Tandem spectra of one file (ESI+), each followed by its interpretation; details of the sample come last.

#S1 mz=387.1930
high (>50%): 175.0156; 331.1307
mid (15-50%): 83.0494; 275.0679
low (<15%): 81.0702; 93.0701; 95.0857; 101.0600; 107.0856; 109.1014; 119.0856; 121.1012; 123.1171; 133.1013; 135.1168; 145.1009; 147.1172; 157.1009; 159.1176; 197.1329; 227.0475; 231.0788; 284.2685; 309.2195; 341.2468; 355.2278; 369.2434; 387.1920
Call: Tentative composition C21H27N2O5+. This scan alone may not settle the call. Eluted at 10.6 min.

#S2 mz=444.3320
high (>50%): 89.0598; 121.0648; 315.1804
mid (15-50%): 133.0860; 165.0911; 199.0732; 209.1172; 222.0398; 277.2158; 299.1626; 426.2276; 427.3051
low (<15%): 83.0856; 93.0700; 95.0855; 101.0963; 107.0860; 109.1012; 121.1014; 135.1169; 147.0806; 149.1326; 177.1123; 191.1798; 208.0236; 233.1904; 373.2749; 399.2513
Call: Tentatively CC(C)(C)CC(C)(C)c1ccc(OCCOCCOCCOCCOCCO)cc1 or a related isomer (C24H42O6, [M+NH4]+). Likely class: Benzene and substituted derivatives. Eluted at 10.4 min.
Ranked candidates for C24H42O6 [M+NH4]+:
- CC(C)(C)CC(C)(C)c1ccc(OCCOCCOCCOCCOCCO)cc1: 35%
- none of these: 65%
Annotated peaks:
- 427.3051 C24H43O6+
- 373.2749 C24H37O3+
- 315.1804 C16H27O6+
- 233.1904 C16H25O+
- 209.1172 C12H17O3+
- 191.1798 C14H23+
- 165.0911 C10H13O2+
- 149.1326 C11H17+
- 147.0806 C10H11O+
- 135.1169 C10H15+
- 121.1014 C9H13+
- 121.0648 C8H9O+
- 109.1012 C8H13+
- 107.0860 C8H11+
- 101.0963 C6H13O+
- 95.0855 C7H11+
- 93.0700 C7H9+
- 83.0856 C6H11+

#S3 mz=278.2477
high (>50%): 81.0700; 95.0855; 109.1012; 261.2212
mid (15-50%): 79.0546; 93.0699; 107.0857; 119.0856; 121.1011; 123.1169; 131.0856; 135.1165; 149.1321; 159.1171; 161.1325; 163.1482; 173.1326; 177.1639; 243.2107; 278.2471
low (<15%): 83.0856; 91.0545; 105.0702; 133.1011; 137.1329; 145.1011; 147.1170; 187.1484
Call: Likely the lipid FA 18:3 amide (C18H31NO, [M+H]+). Eluted at 10.3 min.
Annotated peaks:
- 278.2471 C18H32NO+ (precursor)
- 261.2212 C18H29O+
- 243.2107 C18H27+
- 177.1639 C13H21+
- 163.1482 C12H19+
- 161.1325 C12H17+
- 149.1321 C11H17+
- 147.1170 C11H15+
- 145.1011 C11H13+
- 137.1329 C10H17+
- 135.1165 C10H15+
- 133.1011 C10H13+
- 131.0856 C10H11+
- 123.1169 C9H15+
- 121.1011 C9H13+
- 119.0856 C9H11+
- 109.1012 C8H13+
- 107.0857 C8H11+
- 105.0702 C8H9+
- 95.0855 C7H11+
- 93.0699 C7H9+
- 91.0545 C7H7+
- 83.0856 C6H11+
- 81.0700 C6H9+
- 79.0546 C6H7+

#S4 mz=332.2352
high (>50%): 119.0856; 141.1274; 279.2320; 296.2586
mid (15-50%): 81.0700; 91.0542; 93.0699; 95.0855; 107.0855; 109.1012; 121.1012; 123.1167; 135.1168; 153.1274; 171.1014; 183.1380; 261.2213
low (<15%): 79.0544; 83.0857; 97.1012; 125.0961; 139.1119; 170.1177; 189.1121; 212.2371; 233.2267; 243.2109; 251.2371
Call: Precursor loses HCl to 296.2586. Small ions: 170.1177 C9H16NO2+, 153.1274 C10H17O+, 141.1274 C9H17O+, 139.1119 C9H15O+, 135.1168 C10H15+, 125.0961 C8H13O+, 123.1167 C9H15+, 121.1012 C9H13+, 119.0856 C9H11+, 109.1012 C8H13+, 107.0855 C8H11+, 97.1012 C7H13+, 95.0855 C7H11+, 93.0699 C7H9+, 91.0542 C7H7+, 83.0857 C6H11+, 81.0700 C6H9+, 79.0544 C6H7+. Eluted at 10.5 min.

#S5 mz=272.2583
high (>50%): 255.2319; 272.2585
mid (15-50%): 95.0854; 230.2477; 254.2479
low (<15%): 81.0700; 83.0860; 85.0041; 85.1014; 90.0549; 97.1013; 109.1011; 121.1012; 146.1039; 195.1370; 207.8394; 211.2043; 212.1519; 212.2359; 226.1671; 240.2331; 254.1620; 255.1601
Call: Tentatively Myristoyl Ethanolamide, CCCCCCCCCCCCCC(=O)NCCO or a related isomer (C16H33NO2, [M+H]+). Eluted at 10.5 min.
Ranked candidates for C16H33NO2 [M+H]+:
- Myristoyl Ethanolamide, CCCCCCCCCCCCCC(=O)NCCO: 12%
- none of these: 88%
Annotated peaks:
- 272.2585 C16H34NO2+ (precursor)
- 255.2319 C16H31O2+
- 254.2479 C16H32NO+
- 240.2331 C15H30NO+
- 230.2477 C14H32NO+
- 121.1012 C9H13+
- 109.1011 C8H13+
- 97.1013 C7H13+
- 95.0854 C7H11+
- 90.0549 C3H8NO2+
- 85.1014 C6H13+
- 83.0860 C6H11+
- 81.0700 C6H9+

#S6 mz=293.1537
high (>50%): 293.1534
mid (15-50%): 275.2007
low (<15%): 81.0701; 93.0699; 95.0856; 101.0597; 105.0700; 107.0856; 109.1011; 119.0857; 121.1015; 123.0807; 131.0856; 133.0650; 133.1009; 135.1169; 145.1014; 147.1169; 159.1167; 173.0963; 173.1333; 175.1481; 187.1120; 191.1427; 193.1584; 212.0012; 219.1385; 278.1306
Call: Ion formula C20H21O2+; adduct and structure open. Another ion of the same compound would help confirm this. Eluted at 10.2 min.
Annotated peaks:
- 293.1534 C20H21O2+ (precursor)
- 278.1306 C19H18O2+•
- 187.1120 C13H15O+
- 173.1333 C13H17+
- 173.0963 C12H13O+
- 159.1167 C12H15+
- 147.1169 C11H15+
- 145.1014 C11H13+
- 135.1169 C10H15+
- 133.1009 C10H13+
- 133.0650 C9H9O+
- 131.0856 C10H11+
- 123.0807 C8H11O+
- 121.1015 C9H13+
- 119.0857 C9H11+
- 109.1011 C8H13+
- 107.0856 C8H11+
- 105.0700 C8H9+
- 101.0597 C5H9O2+
- 95.0856 C7H11+
- 93.0699 C7H9+
- 81.0701 C6H9+

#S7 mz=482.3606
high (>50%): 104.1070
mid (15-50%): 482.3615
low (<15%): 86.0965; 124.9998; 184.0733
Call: Likely the lipid LPC O-16:0 (C24H52NO6P, [M+H]+). Eluted at 10.4 min.
Annotated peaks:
- 482.3615 C24H53NO6P+ (precursor)
- 184.0733 C5H15NO4P+
- 124.9998 C2H6O4P+
- 104.1070 C5H14NO+
- 86.0965 C5H12N+

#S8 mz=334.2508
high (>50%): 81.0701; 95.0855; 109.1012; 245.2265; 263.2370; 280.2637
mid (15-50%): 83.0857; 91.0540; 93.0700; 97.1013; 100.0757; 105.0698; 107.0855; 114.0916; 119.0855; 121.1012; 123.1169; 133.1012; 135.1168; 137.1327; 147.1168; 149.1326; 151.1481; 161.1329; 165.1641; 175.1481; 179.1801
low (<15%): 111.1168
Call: Small ions: 165.1641 C12H21+, 161.1329 C12H17+, 151.1481 C11H19+, 149.1326 C11H17+, 147.1168 C11H15+, 137.1327 C10H17+, 135.1168 C10H15+, 133.1012 C10H13+, 123.1169 C9H15+, 121.1012 C9H13+, 119.0855 C9H11+, 114.0916 C6H12NO+, 111.1168 C8H15+, 109.1012 C8H13+, 107.0855 C8H11+, 105.0698 C8H9+, 100.0757 C5H10NO+, 97.1013 C7H13+, 95.0855 C7H11+, 93.0700 C7H9+, 91.0540 C7H7+, 83.0857 C6H11+, 81.0701 C6H9+. Eluted at 10.5 min.

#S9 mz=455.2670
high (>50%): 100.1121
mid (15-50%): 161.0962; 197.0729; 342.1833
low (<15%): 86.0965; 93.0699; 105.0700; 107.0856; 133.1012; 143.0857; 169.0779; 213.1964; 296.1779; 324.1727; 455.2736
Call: Small ions: 143.0857 C11H11+, 133.1012 C10H13+, 105.0700 C8H9+, 100.1121 C6H14N+, 86.0965 C5H12N+. Eluted at 10.2 min.

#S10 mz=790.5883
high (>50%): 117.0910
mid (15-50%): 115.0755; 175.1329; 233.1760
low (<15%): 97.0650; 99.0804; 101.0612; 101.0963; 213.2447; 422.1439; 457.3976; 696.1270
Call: Likely CC(O)COC(C)COC(C)COC(C)COC(C)COC(C)COC(C)COC(C)COC(C)COC(C)COC(C)COC(C)COC(C)CO (C39H80O14, [M+NH4]+). Likely class: Organooxygen compounds. Eluted at 10.1 min.
Ranked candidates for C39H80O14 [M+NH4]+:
- CC(O)COC(C)COC(C)COC(C)COC(C)COC(C)COC(C)COC(C)COC(C)COC(C)COC(C)COC(C)COC(C)CO: 75%
- none of these: 25%
Annotated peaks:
- 175.1329 C9H19O3+
- 117.0910 C6H13O2+
- 115.0755 C6H11O2+
- 101.0963 C6H13O+
- 99.0804 C6H11O+
- 97.0650 C6H9O+

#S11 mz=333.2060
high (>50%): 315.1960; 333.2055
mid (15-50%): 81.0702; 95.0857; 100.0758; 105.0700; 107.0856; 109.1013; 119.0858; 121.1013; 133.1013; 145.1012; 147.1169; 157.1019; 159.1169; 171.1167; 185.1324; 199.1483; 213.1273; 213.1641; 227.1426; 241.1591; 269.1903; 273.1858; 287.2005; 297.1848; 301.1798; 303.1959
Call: Ion C20H29O4+, likely [M+H]+ of C20H28O4; structure open. Eluted at 10.2 min.
Annotated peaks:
- 333.2055 C20H29O4+ (precursor)
- 315.1960 C20H27O3+
- 303.1959 C19H27O3+
- 301.1798 C19H25O3+
- 297.1848 C20H25O2+
- 287.2005 C19H27O2+
- 273.1858 C18H25O2+
- 269.1903 C19H25O+
- 241.1591 C17H21O+
- 227.1426 C16H19O+
- 213.1641 C16H21+
- 213.1273 C15H17O+
- 199.1483 C15H19+
- 185.1324 C14H17+
- 171.1167 C13H15+
- 159.1169 C12H15+
- 157.1019 C12H13+
- 147.1169 C11H15+
- 145.1012 C11H13+
- 133.1013 C10H13+
- 121.1013 C9H13+
- 119.0858 C9H11+
- 109.1013 C8H13+
- 107.0856 C8H11+
- 105.0700 C8H9+
- 95.0857 C7H11+
- 81.0702 C6H9+

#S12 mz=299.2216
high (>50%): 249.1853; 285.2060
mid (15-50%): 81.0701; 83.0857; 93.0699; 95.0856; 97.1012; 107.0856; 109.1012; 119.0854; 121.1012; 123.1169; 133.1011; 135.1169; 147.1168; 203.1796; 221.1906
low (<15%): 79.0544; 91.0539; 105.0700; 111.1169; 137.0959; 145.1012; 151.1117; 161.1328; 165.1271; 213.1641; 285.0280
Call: A weak lead: FA 16:2;O2 methyl ester, C17H30O4, [M+H]+. Eluted at 10.5 min.
Annotated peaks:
- 285.2060 C16H29O4+
- 249.1853 C16H25O2+
- 221.1906 C15H25O+
- 213.1641 C16H21+
- 203.1796 C15H23+
- 165.1271 C11H17O+
- 161.1328 C12H17+
- 151.1117 C10H15O+
- 147.1168 C11H15+
- 145.1012 C11H13+
- 137.0959 C9H13O+
- 135.1169 C10H15+
- 133.1011 C10H13+
- 123.1169 C9H15+
- 121.1012 C9H13+
- 119.0854 C9H11+
- 111.1169 C8H15+
- 109.1012 C8H13+
- 107.0856 C8H11+
- 105.0700 C8H9+
- 97.1012 C7H13+
- 95.0856 C7H11+
- 93.0699 C7H9+
- 91.0539 C7H7+
- 83.0857 C6H11+
- 81.0701 C6H9+
- 79.0544 C6H7+

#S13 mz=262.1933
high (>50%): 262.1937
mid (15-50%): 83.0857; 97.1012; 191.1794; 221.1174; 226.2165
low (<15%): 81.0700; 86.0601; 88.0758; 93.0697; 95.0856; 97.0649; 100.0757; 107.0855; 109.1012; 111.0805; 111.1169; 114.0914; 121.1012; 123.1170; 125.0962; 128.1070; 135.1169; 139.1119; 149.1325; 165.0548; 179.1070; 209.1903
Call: Precursor loses HCl to 226.2165. Small ions: 149.1325 C11H17+, 139.1119 C9H15O+, 135.1169 C10H15+, 128.1070 C7H14NO+, 125.0962 C8H13O+, 123.1170 C9H15+, 121.1012 C9H13+, 114.0914 C6H12NO+, 111.1169 C8H15+, 111.0805 C7H11O+, 109.1012 C8H13+, 107.0855 C8H11+, 100.0757 C5H10NO+, 97.1012 C7H13+, 97.0649 C6H9O+, 95.0856 C7H11+, 88.0758 C4H10NO+, 86.0601 C4H8NO+, 83.0857 C6H11+, 81.0700 C6H9+. Eluted at 10.4 min.

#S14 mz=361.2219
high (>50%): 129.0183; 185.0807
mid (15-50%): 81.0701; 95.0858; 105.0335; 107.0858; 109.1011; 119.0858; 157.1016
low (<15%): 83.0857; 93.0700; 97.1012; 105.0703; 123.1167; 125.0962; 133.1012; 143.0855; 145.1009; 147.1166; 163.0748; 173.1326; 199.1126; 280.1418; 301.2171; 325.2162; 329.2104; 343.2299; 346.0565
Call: [M+H]+ of C18H32O7; best candidate, uncertain: Tributyl citrate, CCCCOC(=O)CC(O)(CC(=O)OCCCC)C(=O)OCCCC. Eluted at 10.6 min.
Ranked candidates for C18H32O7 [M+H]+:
- Tributyl citrate, CCCCOC(=O)CC(O)(CC(=O)OCCCC)C(=O)OCCCC: 62%
- none of these: 38%
Annotated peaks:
- 185.0807 C9H13O4+
- 173.1326 C13H17+
- 163.0748 C10H11O2+
- 157.1016 C12H13+
- 147.1166 C11H15+
- 145.1009 C11H13+
- 143.0855 C11H11+
- 133.1012 C10H13+
- 129.0183 C5H5O4+
- 125.0962 C8H13O+
- 123.1167 C9H15+
- 119.0858 C9H11+
- 109.1011 C8H13+
- 107.0858 C8H11+
- 105.0703 C8H9+
- 105.0335 C7H5O+
- 97.1012 C7H13+
- 95.0858 C7H11+
- 93.0700 C7H9+
- 83.0857 C6H11+
- 81.0701 C6H9+

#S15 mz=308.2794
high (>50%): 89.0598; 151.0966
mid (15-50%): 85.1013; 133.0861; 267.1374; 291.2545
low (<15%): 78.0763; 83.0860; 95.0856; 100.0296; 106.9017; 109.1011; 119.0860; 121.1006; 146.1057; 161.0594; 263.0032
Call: Tentatively 2-[2-(2-decoxyethoxy)ethoxy]ethanol, CCCCCCCCCCOCCOCCOCCO or a related isomer (C16H34O4, [M+NH4]+). Eluted at 10.4 min.
Ranked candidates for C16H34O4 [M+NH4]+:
- 2-[2-(2-decoxyethoxy)ethoxy]ethanol, CCCCCCCCCCOCCOCCOCCO: 54%
- 2-[2-[2-(8-methylnonoxy)ethoxy]ethoxy]ethanol, CC(C)CCCCCCCOCCOCCOCCO: 11%
- none of these: 35%
Annotated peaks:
- 151.0966 C6H15O4+
- 121.1006 C9H13+
- 119.0860 C9H11+
- 109.1011 C8H13+
- 95.0856 C7H11+
- 85.1013 C6H13+
- 83.0860 C6H11+

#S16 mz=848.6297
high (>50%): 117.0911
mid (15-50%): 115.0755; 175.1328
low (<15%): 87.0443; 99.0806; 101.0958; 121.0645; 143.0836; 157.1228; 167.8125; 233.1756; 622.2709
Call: Likely CC(O)COC(C)COC(C)COC(C)COC(C)COC(C)COC(C)COC(C)COC(C)COC(C)COC(C)COC(C)COC(C)COC(C)CO (C42H86O15, [M+NH4]+). Eluted at 10.3 min.
Ranked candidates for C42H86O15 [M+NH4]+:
- CC(O)COC(C)COC(C)COC(C)COC(C)COC(C)COC(C)COC(C)COC(C)COC(C)COC(C)COC(C)COC(C)COC(C)CO: 78%
- none of these: 22%
Annotated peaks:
- 233.1756 C12H25O4+
- 175.1328 C9H19O3+
- 157.1228 C9H17O2+
- 121.0645 C8H9O+
- 117.0911 C6H13O2+
- 115.0755 C6H11O2+
- 101.0958 C6H13O+
- 99.0806 C6H11O+
- 87.0443 C4H7O2+

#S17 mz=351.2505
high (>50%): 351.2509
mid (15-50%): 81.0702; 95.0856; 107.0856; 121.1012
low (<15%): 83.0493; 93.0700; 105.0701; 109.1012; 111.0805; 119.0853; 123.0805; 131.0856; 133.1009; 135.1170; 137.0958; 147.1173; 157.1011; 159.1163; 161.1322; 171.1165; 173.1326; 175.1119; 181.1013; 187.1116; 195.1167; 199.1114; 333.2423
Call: Likely the lipid MG 16:1 (C19H36O4, [M+Na]+). Another ion of the same compound would help confirm this. Eluted at 10.3 min.
Annotated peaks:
- 351.2509 C19H36NaO4+ (precursor)
- 175.1119 C12H15O+
- 173.1326 C13H17+
- 171.1165 C13H15+
- 161.1322 C12H17+
- 159.1163 C12H15+
- 157.1011 C12H13+
- 147.1173 C11H15+
- 137.0958 C9H13O+
- 135.1170 C10H15+
- 133.1009 C10H13+
- 131.0856 C10H11+
- 123.0805 C8H11O+
- 121.1012 C9H13+
- 119.0853 C9H11+
- 111.0805 C7H11O+
- 109.1012 C8H13+
- 107.0856 C8H11+
- 105.0701 C8H9+
- 95.0856 C7H11+
- 93.0700 C7H9+
- 83.0493 C5H7O+
- 81.0702 C6H9+

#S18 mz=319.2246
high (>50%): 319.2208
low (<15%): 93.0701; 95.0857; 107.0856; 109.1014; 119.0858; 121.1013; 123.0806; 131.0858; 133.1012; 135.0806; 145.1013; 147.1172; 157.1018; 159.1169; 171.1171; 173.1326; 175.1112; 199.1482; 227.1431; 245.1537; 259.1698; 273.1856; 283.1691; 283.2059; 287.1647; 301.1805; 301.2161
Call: Small ions: 123.0806 C8H11O+, 121.1013 C9H13+, 119.0858 C9H11+, 109.1014 C8H13+, 107.0856 C8H11+, 95.0857 C7H11+, 93.0701 C7H9+. Eluted at 10.3 min.

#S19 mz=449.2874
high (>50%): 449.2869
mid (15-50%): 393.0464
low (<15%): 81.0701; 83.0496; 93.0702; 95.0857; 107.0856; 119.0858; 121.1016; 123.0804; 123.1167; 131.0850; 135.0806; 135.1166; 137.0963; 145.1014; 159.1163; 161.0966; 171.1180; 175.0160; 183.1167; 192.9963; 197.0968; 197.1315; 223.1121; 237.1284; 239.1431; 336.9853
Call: Tentative composition C24H42NaO6+. Another ion of the same compound would help confirm this. Eluted at 10.5 min.
Annotated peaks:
- 449.2869 C24H42NaO6+ (precursor)
- 239.1431 C17H19O+
- 237.1284 C17H17O+
- 223.1121 C16H15O+
- 197.0968 C14H13O+
- 183.1167 C14H15+
- 161.0966 C11H13O+
- 159.1163 C12H15+
- 145.1014 C11H13+
- 137.0963 C9H13O+
- 135.1166 C10H15+
- 135.0806 C9H11O+
- 131.0850 C10H11+
- 123.1167 C9H15+
- 123.0804 C8H11O+
- 121.1016 C9H13+
- 119.0858 C9H11+
- 107.0856 C8H11+
- 95.0857 C7H11+
- 93.0702 C7H9+
- 83.0496 C5H7O+
- 81.0701 C6H9+

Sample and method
Source given for the study: environmental samples
MS platform: Q Exactive
Run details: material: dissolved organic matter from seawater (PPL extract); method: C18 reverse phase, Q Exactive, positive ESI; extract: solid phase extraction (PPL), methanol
Dataset: Lab ETNP 2017 and 2018
